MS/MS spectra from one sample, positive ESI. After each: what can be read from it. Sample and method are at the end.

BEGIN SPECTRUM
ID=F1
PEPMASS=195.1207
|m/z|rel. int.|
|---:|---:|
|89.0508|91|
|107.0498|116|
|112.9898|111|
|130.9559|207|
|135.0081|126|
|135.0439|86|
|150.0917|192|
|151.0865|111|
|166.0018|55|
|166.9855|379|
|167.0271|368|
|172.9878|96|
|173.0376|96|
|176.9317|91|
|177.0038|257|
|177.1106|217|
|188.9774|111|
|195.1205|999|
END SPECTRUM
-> Mass differences fit H2O to 177.1106. It comes off at 51 s.

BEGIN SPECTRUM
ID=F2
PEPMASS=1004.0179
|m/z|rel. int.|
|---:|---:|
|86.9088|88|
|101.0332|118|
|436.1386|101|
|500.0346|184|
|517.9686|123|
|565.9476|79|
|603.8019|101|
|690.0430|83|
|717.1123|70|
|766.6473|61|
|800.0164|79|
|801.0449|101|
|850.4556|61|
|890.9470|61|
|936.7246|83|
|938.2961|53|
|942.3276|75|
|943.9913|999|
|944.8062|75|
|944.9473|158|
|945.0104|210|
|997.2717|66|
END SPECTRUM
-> Mass differences fit C3H9N to 944.9473, C2H4O2 to 943.9913. It comes off at 80 s.

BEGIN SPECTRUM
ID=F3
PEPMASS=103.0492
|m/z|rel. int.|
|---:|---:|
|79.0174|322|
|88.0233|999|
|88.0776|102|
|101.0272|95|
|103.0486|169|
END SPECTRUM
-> Tentative composition C3H7N2O2+. This scan alone may not settle the call. Some main peaks are unassigned, so the spectrum may be mixed. It comes off at 456 s.

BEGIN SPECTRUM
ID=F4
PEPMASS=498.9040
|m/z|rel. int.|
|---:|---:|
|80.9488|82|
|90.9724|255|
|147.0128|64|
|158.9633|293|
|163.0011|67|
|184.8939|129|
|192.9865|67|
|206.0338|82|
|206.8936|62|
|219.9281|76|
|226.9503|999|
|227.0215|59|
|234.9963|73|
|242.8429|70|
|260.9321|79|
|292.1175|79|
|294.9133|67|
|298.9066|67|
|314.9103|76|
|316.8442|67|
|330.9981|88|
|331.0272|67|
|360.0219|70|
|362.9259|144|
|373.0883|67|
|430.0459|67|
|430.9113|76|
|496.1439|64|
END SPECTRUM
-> Reads as inorganic or metal-containing ion. This scan alone may not settle the call. It comes off at 853 s.

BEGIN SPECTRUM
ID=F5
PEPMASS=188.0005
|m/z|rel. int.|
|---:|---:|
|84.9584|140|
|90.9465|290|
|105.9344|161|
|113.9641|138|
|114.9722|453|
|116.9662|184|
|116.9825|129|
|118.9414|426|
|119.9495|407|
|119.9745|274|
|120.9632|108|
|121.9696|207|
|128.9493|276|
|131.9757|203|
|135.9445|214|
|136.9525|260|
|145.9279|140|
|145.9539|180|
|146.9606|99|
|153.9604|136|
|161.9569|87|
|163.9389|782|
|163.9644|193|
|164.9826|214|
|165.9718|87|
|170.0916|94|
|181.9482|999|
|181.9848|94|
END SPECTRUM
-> Reads as inorganic or metal-containing ion. It comes off at 898 s.

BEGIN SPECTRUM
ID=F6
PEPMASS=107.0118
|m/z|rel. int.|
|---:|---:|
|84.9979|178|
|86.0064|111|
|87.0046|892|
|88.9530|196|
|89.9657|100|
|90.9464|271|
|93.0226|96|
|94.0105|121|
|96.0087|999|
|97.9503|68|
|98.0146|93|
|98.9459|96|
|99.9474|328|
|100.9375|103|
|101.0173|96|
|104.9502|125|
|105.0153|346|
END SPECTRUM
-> Mass differences fit HF to 87.0046. It comes off at 900 s.

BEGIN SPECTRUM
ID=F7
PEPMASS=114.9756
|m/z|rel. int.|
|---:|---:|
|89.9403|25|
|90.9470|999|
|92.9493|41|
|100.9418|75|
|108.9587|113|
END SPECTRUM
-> Reads as inorganic or metal-containing ion. It comes off at 901 s.

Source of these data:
Instrument: maXis
Run type: pooled QC
Data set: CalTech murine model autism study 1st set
